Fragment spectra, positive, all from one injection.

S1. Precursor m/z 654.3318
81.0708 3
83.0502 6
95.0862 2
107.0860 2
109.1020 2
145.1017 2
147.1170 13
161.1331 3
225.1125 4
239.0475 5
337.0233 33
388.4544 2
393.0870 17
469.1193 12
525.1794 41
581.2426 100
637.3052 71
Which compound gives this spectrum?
Ion formula probably C33H54NO8P2+. Eluted at 658 s.

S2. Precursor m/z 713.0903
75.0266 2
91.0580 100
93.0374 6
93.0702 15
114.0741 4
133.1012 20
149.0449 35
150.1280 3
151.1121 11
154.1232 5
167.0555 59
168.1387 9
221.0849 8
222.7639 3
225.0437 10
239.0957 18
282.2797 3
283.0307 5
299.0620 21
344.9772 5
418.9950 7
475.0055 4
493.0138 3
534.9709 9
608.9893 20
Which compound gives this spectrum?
Reads as siloxane background ion. (p = 0.95). Eluted at 659 s.

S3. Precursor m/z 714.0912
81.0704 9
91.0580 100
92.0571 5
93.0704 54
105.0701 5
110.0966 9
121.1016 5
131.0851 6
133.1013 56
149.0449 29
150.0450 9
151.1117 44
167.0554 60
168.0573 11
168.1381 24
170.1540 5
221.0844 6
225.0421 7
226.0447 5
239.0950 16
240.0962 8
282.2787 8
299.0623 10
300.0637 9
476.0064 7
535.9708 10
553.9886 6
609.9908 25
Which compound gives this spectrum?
By mass alone: 149.0449 C5H9O5+, 133.1013 C10H13+, 121.1016 C9H13+, 110.0966 C7H12N+, 93.0704 C7H9+, 81.0704 C6H9+. No formula scored well. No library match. Eluted at 661 s.

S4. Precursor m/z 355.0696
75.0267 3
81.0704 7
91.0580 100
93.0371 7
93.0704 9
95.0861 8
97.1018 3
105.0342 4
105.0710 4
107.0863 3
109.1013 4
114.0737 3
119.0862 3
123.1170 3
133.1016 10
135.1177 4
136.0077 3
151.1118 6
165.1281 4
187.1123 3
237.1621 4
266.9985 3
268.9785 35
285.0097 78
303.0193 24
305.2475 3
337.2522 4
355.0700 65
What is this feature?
By mass alone: 151.1118 C10H15O+, 133.1016 C10H13+, 95.0861 C7H11+, 93.0704 C7H9+, 81.0704 C6H9+. No formula scored well. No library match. Eluted at 667 s.

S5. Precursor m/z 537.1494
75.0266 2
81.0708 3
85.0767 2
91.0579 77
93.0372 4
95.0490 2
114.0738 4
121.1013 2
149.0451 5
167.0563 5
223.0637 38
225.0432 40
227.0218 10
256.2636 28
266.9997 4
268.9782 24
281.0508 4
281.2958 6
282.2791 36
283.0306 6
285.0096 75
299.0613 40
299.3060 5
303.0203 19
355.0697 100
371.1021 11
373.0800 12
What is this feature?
Reads as siloxane background ion. (p = 0.95). Eluted at 667 s.

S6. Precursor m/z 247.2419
79.0549 16 C6H7+ loss of C12H24
81.0703 35 C6H9+ loss of C12H22
83.0861 13 C6H11+ loss of C12H20
91.0544 9 C7H7+ loss of C11H24
93.0704 36 C7H9+ loss of C11H22
95.0859 44 C7H11+ loss of C11H20
107.0860 47 C8H11+ loss of C10H20
109.1013 26 C8H13+ loss of C10H18
110.0715 9
121.1014 62 C9H13+ loss of C9H18
122.0712 11
123.1173 11 C9H15+ loss of C9H16
124.0871 79
131.0861 7
135.1169 68 C10H15+ loss of C8H16
145.1009 8
149.0966 9
149.1325 42 C11H17+ loss of C7H14
150.1021 6
151.1479 12 C11H19+ loss of C7H12
159.1169 12
163.1483 24 C12H19+ loss of C6H12
177.1642 15 C13H21+ loss of C5H10
191.1797 7 C14H23+ loss of C4H8
205.1196 50
229.1216 9
229.1945 8
247.2420 100 C18H31+ (precursor)
What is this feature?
Ion formula C18H31+; adduct and structure open. Possibly formed in the source. (p = 1.00). Eluted at 668 s.

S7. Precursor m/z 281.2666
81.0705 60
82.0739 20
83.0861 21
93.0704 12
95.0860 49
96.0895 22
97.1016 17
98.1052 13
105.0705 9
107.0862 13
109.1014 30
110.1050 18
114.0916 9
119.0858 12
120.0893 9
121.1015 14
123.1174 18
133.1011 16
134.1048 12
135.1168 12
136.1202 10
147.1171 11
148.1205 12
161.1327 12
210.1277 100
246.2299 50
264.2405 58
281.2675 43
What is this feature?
Ion formula C18H34NO+; adduct and structure open. The selected precursor is its M+1 isotope peak. Eluted at 669 s.

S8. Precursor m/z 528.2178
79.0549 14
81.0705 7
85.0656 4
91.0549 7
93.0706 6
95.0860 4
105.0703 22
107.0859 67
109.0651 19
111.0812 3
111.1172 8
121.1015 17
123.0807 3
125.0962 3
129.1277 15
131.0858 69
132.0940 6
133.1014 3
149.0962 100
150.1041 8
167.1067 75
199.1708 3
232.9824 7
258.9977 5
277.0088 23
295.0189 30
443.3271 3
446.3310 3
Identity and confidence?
By mass alone: 149.0962 C10H13O+, 131.0858 C10H11+, 129.1277 C8H17O+, 121.1015 C9H13+, 111.1172 C8H15+, 109.0651 C7H9O+, 107.0859 C8H11+, 105.0703 C8H9+, 93.0706 C7H9+, 91.0549 C7H7+, 81.0705 C6H9+, 79.0549 C6H7+. No formula scored well. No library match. Eluted at 671 s.

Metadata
Source given for the study: environmental samples
Mass spectrometer: Q Exactive
Preparation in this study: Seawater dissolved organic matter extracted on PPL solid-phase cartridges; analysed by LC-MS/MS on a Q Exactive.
Study design: Coastal seawater dissolved organic matter extracted by solid phase (PPL) from Hawaii sites was profiled by non-targeted LC-MS/MS. Samples come from two surveys (SMART and MBHUI) with blanks and QC runs.
Setting: coastal survey (MBHUI)
Material: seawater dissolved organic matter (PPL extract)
Extract: PPL solid phase extraction
Data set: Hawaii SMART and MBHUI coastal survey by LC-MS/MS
Keywords: DOM, Hawaii, Non-targeted LC-MS/MS
MassIVE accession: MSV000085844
